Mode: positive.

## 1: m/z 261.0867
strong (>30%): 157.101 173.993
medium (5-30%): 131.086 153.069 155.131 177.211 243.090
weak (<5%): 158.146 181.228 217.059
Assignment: The ion is C8H18N2NaO4S+. This scan alone may not settle the call. Elutes at 1.8 min.

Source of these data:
Organism: Homo sapiens
Instrument: LTQ Orbitrap Velos (Thermo Scientific)
This injection: material: maternal plasma
Title: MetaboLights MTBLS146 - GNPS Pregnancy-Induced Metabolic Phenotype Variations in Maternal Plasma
Keywords: Homo sapiens
